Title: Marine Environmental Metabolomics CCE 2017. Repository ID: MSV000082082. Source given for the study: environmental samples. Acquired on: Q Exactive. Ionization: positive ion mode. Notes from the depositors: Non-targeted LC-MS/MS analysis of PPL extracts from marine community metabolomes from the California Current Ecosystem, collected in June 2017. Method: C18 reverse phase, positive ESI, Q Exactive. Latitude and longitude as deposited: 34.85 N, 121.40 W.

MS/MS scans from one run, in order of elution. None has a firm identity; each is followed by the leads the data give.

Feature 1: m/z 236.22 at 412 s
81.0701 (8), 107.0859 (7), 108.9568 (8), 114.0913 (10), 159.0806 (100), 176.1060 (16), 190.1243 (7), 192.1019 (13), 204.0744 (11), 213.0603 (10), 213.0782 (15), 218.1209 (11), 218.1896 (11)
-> Formula: undetermined. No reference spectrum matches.

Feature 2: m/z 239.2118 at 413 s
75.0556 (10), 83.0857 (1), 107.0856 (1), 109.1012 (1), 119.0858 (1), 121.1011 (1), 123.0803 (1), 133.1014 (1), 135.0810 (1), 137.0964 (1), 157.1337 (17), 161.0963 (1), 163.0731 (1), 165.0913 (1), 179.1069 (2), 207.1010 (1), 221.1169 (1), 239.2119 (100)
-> Small ions: 157.1337 C8H17N2O+, 137.0964 C9H13O+, 123.0803 C8H11O+, 121.1011 C9H13+, 109.1012 C8H13+, 107.0856 C8H11+, 83.0857 C6H11+, 75.0556 C2H7N2O+. Formula: undetermined. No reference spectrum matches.

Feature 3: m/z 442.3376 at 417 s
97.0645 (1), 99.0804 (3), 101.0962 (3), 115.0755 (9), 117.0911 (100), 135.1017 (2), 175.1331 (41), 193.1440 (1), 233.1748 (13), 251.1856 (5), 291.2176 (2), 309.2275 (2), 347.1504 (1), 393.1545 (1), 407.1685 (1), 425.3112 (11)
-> Small ions: 117.0911 C6H13O2+, 115.0755 C6H11O2+. Formula: undetermined. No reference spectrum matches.

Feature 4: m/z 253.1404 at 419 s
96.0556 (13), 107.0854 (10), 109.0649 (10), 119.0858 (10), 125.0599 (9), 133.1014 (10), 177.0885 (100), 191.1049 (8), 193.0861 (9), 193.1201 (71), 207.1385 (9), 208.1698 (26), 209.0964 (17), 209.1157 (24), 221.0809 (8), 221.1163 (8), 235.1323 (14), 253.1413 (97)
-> Small ions: 96.0556 C4H6N3+. Formula: undetermined. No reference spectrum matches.

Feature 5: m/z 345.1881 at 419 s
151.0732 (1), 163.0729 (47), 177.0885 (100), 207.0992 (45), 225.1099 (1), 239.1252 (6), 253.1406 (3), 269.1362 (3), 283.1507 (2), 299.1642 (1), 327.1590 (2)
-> Formula: undetermined. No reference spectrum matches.

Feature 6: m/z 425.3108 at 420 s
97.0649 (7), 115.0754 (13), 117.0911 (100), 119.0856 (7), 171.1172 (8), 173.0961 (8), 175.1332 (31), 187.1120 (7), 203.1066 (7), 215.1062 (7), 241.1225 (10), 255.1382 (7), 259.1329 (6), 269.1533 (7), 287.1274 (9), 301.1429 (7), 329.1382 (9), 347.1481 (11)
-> Small ions: 171.1172 C13H15+, 119.0856 C9H11+, 117.0911 C6H13O2+, 115.0754 C6H11O2+, 97.0649 C6H9O+. Formula: undetermined. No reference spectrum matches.

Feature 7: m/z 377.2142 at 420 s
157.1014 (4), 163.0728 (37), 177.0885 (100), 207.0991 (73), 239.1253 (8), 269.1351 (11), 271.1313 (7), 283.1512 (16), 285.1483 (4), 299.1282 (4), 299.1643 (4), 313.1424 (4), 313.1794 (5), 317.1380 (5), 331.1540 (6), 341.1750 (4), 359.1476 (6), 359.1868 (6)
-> Formula: undetermined. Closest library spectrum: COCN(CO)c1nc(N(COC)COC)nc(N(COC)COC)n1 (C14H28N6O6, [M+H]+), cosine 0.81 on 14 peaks; too weak to name it.

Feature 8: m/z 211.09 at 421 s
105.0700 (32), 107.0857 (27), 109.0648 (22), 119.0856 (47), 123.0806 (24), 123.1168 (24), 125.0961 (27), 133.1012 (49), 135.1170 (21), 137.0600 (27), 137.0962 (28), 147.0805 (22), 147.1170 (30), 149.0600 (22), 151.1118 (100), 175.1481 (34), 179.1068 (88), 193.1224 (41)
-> Small ions: 151.1118 C10H15O+, 147.1170 C11H15+, 137.0962 C9H13O+, 135.1170 C10H15+, 133.1012 C10H13+, 125.0961 C8H13O+, 123.1168 C9H15+, 123.0806 C8H11O+, 119.0856 C9H11+, 109.0648 C7H9O+, 107.0857 C8H11+, 105.0700 C8H9+. Formula: undetermined. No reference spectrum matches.

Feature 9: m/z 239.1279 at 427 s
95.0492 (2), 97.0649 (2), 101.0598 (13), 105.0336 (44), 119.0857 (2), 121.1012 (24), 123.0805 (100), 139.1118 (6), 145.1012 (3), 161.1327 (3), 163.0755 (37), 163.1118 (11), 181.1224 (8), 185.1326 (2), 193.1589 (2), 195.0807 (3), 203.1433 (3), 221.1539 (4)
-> Small ions: 163.1118 C11H15O+, 139.1118 C9H15O+, 123.0805 C8H11O+, 121.1012 C9H13+, 101.0598 C5H9O2+. Formula: undetermined. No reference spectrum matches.

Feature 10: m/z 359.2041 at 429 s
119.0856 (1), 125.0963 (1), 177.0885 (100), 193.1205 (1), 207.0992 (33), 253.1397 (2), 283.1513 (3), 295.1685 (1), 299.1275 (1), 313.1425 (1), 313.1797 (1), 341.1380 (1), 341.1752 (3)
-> Formula: undetermined. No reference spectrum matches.

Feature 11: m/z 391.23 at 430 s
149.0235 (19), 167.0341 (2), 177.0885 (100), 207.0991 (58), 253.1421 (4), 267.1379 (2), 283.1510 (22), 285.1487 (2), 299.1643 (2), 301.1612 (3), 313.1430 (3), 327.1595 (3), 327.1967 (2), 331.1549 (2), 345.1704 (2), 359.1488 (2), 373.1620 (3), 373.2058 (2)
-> Formula: undetermined. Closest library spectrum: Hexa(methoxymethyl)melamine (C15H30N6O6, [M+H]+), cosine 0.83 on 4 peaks; too weak to name it.

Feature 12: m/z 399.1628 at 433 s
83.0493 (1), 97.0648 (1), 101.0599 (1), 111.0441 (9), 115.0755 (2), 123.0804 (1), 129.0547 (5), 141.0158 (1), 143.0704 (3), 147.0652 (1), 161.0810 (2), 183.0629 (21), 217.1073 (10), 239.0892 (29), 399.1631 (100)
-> Small ions: 161.0810 C7H13O4+, 143.0704 C7H11O3+, 129.0547 C6H9O3+, 115.0755 C6H11O2+, 111.0441 C6H7O2+. Formula: undetermined. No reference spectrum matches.

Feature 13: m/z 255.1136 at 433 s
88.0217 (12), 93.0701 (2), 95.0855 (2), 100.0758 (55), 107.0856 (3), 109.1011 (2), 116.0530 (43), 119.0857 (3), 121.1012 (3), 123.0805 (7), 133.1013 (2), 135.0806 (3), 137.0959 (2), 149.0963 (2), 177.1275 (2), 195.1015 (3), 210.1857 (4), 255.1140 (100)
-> Small ions: 135.0806 C9H11O+, 123.0805 C8H11O+, 121.1012 C9H13+, 119.0857 C9H11+, 107.0856 C8H11+, 100.0758 C5H10NO+. Formula: undetermined. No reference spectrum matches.

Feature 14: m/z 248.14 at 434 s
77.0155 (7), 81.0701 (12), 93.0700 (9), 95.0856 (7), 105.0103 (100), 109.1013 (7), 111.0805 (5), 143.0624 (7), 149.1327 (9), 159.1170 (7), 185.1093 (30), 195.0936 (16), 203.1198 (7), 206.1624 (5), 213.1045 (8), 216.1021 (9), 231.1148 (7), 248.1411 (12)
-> Small ions: 159.1170 C12H15+, 149.1327 C11H17+, 109.1013 C8H13+, 95.0856 C7H11+, 93.0700 C7H9+, 81.0701 C6H9+. Formula: undetermined. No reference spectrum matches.

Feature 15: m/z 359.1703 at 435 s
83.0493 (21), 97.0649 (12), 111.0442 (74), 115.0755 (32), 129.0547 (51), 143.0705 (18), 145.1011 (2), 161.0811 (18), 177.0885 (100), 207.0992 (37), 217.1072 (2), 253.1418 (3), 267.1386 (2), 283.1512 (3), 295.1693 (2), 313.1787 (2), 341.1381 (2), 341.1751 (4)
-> Small ions: 161.0811 C7H13O4+, 143.0705 C7H11O3+, 129.0547 C6H9O3+, 115.0755 C6H11O2+, 111.0442 C6H7O2+, 97.0649 C6H9O+, 83.0493 C5H7O+. Formula: undetermined. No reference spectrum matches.

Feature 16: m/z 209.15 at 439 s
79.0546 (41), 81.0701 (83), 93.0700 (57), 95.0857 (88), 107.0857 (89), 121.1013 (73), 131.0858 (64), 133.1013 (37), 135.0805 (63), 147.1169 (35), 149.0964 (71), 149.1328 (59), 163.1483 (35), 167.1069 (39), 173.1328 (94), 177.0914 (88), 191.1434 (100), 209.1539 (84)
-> Formula: undetermined. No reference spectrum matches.

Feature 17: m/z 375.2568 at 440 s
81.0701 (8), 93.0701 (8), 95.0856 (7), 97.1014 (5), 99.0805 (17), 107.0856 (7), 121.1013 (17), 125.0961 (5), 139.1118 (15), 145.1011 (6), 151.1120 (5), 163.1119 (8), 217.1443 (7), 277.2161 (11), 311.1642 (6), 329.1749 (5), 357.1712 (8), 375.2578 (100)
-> Small ions: 163.1119 C11H15O+, 151.1120 C10H15O+, 145.1011 C11H13+, 139.1118 C9H15O+, 125.0961 C8H13O+, 121.1013 C9H13+, 107.0856 C8H11+, 99.0805 C6H11O+, 97.1014 C7H13+, 95.0856 C7H11+, 93.0701 C7H9+, 81.0701 C6H9+. Formula: undetermined. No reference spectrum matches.

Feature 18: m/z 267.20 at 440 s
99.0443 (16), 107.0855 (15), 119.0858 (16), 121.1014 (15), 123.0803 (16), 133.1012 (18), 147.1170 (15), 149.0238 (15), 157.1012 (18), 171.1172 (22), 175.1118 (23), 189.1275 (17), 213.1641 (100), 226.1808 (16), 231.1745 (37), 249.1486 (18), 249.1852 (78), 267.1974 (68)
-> Formula: undetermined. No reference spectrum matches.

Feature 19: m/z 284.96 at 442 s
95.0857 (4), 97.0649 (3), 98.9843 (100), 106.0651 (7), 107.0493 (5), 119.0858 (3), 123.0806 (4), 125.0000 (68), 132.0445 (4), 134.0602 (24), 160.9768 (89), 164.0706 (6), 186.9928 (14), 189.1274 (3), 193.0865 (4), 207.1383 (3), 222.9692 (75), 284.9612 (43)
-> Formula: undetermined. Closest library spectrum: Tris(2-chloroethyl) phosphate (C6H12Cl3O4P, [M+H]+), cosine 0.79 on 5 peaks; too weak to name it.

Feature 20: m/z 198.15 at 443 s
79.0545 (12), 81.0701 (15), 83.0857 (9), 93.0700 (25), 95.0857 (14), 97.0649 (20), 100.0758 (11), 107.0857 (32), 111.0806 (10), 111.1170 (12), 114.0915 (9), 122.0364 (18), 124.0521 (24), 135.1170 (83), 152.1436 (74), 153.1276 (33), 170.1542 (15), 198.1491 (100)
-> Small ions: 170.1542 C10H20NO+, 153.1276 C10H17O+, 152.1436 C10H18N+, 135.1170 C10H15+, 114.0915 C6H12NO+, 111.1170 C8H15+, 111.0806 C7H11O+, 107.0857 C8H11+, 100.0758 C5H10NO+, 97.0649 C6H9O+, 95.0857 C7H11+, 93.0700 C7H9+, 83.0857 C6H11+, 81.0701 C6H9+, 79.0545 C6H7+. Formula: undetermined. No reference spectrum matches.

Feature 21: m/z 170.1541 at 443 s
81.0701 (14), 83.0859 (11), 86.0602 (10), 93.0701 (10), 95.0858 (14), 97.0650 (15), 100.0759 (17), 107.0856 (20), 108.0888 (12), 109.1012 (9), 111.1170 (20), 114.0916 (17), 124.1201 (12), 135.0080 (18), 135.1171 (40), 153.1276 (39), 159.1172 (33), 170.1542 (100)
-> Small ions: 153.1276 C10H17O+, 114.0916 C6H12NO+, 111.1170 C8H15+, 109.1012 C8H13+, 100.0759 C5H10NO+, 97.0650 C6H9O+, 95.0858 C7H11+, 86.0602 C4H8NO+, 83.0859 C6H11+, 81.0701 C6H9+. Formula: undetermined. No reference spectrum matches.

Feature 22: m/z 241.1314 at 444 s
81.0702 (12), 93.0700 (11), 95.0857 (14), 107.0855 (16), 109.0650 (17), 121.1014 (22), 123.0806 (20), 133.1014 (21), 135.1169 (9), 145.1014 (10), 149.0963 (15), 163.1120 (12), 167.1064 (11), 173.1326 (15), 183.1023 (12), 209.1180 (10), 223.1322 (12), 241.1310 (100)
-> Small ions: 173.1326 C13H17+, 163.1120 C11H15O+, 149.0963 C10H13O+, 145.1014 C11H13+, 135.1169 C10H15+, 133.1014 C10H13+, 123.0806 C8H11O+, 121.1014 C9H13+, 109.0650 C7H9O+, 107.0855 C8H11+, 95.0857 C7H11+, 93.0700 C7H9+, 81.0702 C6H9+. Formula: undetermined. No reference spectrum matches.

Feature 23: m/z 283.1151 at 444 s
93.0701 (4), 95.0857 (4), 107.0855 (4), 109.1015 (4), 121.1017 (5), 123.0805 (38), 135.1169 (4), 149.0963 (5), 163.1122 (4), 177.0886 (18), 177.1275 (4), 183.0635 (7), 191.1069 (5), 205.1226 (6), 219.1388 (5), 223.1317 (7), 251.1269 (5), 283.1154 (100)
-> Small ions: 123.0805 C8H11O+, 121.1017 C9H13+, 109.1015 C8H13+, 107.0855 C8H11+, 95.0857 C7H11+, 93.0701 C7H9+. Formula: undetermined. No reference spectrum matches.

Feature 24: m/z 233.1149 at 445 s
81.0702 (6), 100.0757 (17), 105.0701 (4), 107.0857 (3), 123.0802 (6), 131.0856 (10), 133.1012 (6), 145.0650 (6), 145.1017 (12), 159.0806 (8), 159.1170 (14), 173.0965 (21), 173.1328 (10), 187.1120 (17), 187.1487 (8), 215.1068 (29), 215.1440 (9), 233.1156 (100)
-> Small ions: 133.1012 C10H13+, 123.0802 C8H11O+, 107.0857 C8H11+, 105.0701 C8H9+, 100.0757 C5H10NO+, 81.0702 C6H9+. Formula: undetermined. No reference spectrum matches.

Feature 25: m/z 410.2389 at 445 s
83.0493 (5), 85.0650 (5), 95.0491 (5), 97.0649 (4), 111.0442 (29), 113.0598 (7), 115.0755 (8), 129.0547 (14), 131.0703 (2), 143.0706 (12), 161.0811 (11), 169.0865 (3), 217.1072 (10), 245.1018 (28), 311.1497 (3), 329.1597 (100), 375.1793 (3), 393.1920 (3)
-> Small ions: 161.0811 C7H13O4+, 143.0706 C7H11O3+, 129.0547 C6H9O3+, 115.0755 C6H11O2+, 113.0598 C6H9O2+, 111.0442 C6H7O2+, 85.0650 C5H9O+. Formula: undetermined. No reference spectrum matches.
